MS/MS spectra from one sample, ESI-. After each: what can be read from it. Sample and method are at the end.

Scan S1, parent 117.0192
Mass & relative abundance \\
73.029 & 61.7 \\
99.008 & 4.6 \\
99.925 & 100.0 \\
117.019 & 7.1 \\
Ion formula C4H5O4-; adduct and structure open. The spectrum may be mixed. Eluted at 121 s. Collision energy 35.

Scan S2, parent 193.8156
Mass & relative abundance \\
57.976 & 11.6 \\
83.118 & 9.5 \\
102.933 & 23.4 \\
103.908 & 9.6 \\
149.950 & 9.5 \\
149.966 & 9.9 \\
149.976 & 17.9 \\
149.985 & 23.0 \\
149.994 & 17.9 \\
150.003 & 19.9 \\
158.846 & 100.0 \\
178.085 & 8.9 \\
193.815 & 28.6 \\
Reads as inorganic or metal-containing ion. Estimated probability 0.80. Eluted at 121 s. Collision energy 35.

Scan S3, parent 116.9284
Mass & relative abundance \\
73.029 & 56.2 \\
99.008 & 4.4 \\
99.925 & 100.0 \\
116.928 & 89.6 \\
Reads as inorganic or metal-containing ion. This scan alone may not settle the call. Estimated probability 0.78. Eluted at 122 s. Collision energy 35.

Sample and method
Organism or sample type: Homo sapiens
MS platform: Thermo Fusion Tribrid Orbitrap
Study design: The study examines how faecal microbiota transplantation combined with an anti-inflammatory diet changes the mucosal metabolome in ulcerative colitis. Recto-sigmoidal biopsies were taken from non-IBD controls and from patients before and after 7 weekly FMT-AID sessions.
Sample metadata: clinical group: ulcerative colitis; material: colon biopsy; treatment: after FMT-AID; factor: Post-FMT; sample source: Biopsy
Dataset: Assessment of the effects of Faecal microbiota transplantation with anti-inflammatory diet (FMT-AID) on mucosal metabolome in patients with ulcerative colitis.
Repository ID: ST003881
